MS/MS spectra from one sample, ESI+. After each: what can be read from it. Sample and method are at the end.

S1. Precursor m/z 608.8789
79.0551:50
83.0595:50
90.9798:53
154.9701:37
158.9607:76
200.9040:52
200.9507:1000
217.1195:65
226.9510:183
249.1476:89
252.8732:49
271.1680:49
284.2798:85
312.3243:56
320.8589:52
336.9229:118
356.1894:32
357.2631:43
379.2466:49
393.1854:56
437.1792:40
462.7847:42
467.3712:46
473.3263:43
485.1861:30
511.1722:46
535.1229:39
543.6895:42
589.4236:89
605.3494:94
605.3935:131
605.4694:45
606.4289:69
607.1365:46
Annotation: Reads as inorganic or metal-containing ion. This scan alone may not settle the call. Retention 399 s.

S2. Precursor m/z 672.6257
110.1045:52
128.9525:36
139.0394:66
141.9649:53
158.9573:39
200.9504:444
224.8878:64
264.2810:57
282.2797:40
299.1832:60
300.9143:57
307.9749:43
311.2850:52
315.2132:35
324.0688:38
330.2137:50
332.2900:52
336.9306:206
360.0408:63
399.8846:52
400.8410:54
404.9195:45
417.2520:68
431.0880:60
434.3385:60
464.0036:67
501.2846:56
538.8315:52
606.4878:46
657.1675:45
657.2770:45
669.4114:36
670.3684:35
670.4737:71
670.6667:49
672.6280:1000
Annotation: Ion formula C42H83NNaO3+; adduct and structure open. This ion alone may not settle the call. Retention 399 s.

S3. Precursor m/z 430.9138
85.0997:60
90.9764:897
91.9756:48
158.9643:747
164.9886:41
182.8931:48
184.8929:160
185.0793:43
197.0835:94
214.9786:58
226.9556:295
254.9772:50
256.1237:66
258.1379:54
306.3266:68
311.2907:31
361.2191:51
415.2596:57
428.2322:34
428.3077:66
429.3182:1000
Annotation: Reads as inorganic or metal-containing ion. Retention 401 s.

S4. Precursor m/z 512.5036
88.0772:108
95.0849:27
102.0901:97
111.1156:36
123.1186:36
128.9580:27
137.1324:31
144.0757:21
158.9227:32
158.9683:29
174.9530:23
180.9851:25
184.8891:25
202.9986:33
214.9352:27
228.2393:18
242.8354:30
256.2635:983 "C16H34NO+"
257.2660:165
262.8665:18
264.9286:37
271.2878:22
274.2728:158 "C16H36NO2+"
275.2704:21
282.1874:24
283.1238:52
283.2620:1000 "C18H35O2+"
284.2650:205
285.2660:19
285.3014:27
311.2916:43
339.1827:29
469.4054:38
480.9346:35
483.2789:20
512.5052:580 "C32H66NO3+ precursor"
Annotation: Ion formula C32H66NO3+; adduct and structure open. This scan alone may not settle the call. Retention 402 s.

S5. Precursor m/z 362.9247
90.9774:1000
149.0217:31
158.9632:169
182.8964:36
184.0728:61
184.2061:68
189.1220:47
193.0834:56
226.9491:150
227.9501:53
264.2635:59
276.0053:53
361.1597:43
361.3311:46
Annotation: Reads as inorganic or metal-containing ion. Retention 404 s.

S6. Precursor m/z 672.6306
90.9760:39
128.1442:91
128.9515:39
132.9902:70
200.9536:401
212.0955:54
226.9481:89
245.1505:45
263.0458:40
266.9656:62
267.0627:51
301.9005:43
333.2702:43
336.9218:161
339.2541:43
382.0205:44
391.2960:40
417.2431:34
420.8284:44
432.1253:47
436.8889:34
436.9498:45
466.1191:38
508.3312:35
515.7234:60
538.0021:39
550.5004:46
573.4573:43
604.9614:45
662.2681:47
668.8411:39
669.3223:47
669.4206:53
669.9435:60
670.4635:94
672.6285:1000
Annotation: Best ion formula, uncertain: C42H83NNaO3+. This ion alone may not settle the call. Retention 404 s.

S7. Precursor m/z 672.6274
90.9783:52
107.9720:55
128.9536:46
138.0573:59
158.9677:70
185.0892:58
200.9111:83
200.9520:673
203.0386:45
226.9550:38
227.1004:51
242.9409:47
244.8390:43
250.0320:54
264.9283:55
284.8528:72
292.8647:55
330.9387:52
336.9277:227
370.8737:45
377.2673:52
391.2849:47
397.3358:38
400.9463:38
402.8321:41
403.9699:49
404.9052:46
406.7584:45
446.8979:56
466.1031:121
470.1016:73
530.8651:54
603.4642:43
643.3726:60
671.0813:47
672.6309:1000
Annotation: Reads as inorganic or metal-containing ion. Retention 404 s.

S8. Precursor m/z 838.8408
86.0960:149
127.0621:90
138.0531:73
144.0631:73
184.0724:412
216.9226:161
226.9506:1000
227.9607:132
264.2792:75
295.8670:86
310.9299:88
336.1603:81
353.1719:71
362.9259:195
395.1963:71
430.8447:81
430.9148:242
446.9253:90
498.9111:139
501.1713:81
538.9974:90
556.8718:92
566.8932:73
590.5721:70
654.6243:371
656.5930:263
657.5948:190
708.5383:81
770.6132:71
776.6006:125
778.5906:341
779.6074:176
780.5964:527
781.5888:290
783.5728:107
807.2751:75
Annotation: Probably not a sample metabolite as such: salt cluster ion, C12H8O20F6Na11+. This scan alone may not settle the call. Retention 405 s.

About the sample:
Acquired on: maXis
Medium: fecal culture medium with bile salts
Run type: medium control
Method: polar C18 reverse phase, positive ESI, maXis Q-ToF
Extract: methanol
Strain: Prevotella oris F0302
Time: 72 h anaerobic incubation
Data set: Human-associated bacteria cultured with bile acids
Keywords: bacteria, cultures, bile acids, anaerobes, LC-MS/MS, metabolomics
